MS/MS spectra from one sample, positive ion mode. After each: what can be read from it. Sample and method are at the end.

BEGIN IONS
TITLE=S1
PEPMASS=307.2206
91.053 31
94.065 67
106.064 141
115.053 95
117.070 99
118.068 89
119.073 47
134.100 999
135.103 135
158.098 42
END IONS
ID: By mass alone: 117.070 C9H9+, 94.065 C6H8N+. RT 17.9 min.

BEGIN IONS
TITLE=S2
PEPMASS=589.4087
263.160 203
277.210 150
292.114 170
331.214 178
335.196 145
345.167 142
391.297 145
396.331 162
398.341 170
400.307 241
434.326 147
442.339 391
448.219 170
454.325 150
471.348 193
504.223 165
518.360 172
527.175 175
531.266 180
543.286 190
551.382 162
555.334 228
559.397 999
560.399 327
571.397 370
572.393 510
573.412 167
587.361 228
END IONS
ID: Precursor loses H2O to 571.397, CH2O to 559.397. RT 18.0 min.

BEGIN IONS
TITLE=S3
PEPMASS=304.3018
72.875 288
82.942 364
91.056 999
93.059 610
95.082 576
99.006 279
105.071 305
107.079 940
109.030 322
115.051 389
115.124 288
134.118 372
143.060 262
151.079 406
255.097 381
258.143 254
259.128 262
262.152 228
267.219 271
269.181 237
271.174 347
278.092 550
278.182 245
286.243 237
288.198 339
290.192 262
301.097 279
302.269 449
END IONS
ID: By mass alone: 105.071 C8H9+. RT 18.1 min.

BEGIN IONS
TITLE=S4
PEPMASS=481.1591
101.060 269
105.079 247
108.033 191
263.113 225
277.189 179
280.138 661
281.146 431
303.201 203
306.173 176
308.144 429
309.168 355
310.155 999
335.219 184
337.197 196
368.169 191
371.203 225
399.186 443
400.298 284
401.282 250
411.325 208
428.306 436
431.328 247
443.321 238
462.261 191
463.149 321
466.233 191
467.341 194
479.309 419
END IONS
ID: Tentative formulas, best first: C22H30N2O6PS+ (59% of fragment height). RT 18.1 min.

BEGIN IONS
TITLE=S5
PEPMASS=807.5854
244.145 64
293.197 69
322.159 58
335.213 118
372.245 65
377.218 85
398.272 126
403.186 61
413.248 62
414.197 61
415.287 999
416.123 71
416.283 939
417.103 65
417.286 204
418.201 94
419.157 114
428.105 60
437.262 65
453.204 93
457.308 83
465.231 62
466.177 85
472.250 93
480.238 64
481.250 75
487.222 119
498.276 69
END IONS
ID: Fragment formulas: 415.287 C26H39O4+, 377.218 C18H33O8+. Ion formula probably C48H80NaO8+. Some main peaks are unassigned, so the spectrum may be mixed. RT 18.2 min.

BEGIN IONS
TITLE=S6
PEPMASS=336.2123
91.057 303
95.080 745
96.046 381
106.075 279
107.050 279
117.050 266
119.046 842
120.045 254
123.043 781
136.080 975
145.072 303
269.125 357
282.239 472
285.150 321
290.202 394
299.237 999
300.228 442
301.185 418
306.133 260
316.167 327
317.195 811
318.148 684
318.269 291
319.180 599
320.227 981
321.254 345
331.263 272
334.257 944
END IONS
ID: Fragment formulas: 136.080 C5H14NOS+, 120.045 C7H6NO+, 107.050 C7H7O+, 91.057 C4H11S+. Ion formula probably C18H30N3OS+. RT 18.2 min.

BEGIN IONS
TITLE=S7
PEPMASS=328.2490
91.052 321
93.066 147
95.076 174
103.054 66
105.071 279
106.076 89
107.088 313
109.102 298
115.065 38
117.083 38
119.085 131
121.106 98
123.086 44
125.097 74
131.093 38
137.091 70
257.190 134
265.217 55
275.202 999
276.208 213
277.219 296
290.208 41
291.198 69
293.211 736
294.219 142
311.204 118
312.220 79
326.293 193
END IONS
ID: Precursor loses H2O + NH3 to 293.211. By mass alone: 125.097 C8H13O+, 109.102 C8H13+, 103.054 C8H7+. RT 18.3 min.

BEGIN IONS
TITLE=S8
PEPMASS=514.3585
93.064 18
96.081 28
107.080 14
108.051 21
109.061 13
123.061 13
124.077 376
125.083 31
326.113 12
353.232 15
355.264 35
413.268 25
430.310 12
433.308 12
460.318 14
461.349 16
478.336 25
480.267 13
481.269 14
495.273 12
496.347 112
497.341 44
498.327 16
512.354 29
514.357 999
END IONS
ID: Precursor loses H2O to 496.347. Assigned ions: 355.264 C24H35O2+, 124.077 C7H10NO+, 96.081 C6H10N+. Ion formula probably C31H48NO5+. Class: Steroids and steroid derivatives. (p = 0.66). RT 18.3 min.
Chance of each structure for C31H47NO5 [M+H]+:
  COc1ccc(NC(=O)CCC(C)C2CCC3C4C(O)CC5CC(O)CCC5(C)C4CC(O)C23C)cc1 (14%)
  COc1ccccc1NC(=O)CCC(C)C1CCC2C3C(O)CC4CC(O)CCC4(C)C3CC(O)C12C (6%)
  something else (80%)

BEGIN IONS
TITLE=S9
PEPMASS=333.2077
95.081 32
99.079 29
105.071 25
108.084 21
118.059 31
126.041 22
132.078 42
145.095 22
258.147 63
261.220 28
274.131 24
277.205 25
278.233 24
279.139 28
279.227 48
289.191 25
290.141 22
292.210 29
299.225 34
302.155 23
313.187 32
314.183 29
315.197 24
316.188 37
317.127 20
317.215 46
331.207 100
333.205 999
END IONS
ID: Ion formula probably C20H29O4+. The call may need more than this one scan. RT 18.4 min.

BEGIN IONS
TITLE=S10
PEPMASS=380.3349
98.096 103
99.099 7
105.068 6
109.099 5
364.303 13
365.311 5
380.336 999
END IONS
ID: Tentative formulas, best first: C27H42N+ (58% of fragment height). Under C27H42N+: assigned ions: 364.303 C26H38N+, 98.096 C6H12N+. RT 18.4 min.

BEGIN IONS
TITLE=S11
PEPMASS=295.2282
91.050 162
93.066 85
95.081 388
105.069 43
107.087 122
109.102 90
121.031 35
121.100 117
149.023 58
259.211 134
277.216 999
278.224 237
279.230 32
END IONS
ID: Precursor loses H2O to 277.216. Assigned ions: 277.216 C18H29O2+, 121.100 C9H13+, 109.102 C8H13+, 105.069 C8H9+. Composition C18H31O3+; not identified further. Class: Fatty Acyls. (p = 0.99). RT 18.5 min.

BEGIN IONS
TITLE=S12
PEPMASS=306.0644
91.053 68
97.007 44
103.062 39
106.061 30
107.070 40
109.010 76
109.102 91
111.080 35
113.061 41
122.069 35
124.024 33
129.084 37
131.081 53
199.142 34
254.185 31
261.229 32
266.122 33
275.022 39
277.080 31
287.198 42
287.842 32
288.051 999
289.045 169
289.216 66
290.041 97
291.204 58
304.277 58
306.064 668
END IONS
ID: Precursor loses H2O to 288.051. By mass alone: 109.102 C8H13+. RT 18.5 min.

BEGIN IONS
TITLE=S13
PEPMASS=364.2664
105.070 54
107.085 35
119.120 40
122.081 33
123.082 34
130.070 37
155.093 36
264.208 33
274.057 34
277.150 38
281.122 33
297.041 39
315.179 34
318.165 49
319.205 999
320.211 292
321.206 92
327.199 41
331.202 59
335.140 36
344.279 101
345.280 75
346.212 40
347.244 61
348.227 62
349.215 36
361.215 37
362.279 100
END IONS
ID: Precursor loses C2H7N to 319.205. Ion formula probably C25H34NO+. (p = 0.79). RT 18.5 min.

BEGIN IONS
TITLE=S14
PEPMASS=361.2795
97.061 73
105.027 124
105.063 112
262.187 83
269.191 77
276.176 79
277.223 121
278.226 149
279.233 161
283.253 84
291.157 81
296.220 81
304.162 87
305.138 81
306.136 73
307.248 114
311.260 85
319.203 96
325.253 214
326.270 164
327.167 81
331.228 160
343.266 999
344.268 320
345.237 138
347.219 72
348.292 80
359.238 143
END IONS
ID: Precursor loses H2O to 343.266. RT 18.6 min.

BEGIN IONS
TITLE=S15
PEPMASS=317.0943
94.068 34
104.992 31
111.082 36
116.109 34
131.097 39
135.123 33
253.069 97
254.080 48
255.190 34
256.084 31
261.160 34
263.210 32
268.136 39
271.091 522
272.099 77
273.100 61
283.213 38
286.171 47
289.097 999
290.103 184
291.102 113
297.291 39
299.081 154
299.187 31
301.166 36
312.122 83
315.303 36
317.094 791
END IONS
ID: Precursor loses H2O to 299.081, CO to 289.097. Assigned ions: 299.081 C19H11N2O2+, 289.097 C18H13N2O2+. Ion formula probably C19H13N2O3+. (p = 0.57). RT 18.6 min.

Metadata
Mass spectrometer: micrOTOF-Q II
Preparation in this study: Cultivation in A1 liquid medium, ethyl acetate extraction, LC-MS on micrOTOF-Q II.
Study design: Marine bacterial isolates were grown in A1 liquid medium and extracted with ethyl acetate for molecular networking. The runs cover different isolates plus a medium control.
Material: culture extract
Extract: ethyl acetate
Medium: A1 liquid medium
Run type: medium control
Dataset: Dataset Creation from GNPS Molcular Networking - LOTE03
Keywords: Marine, Bacteria
Repository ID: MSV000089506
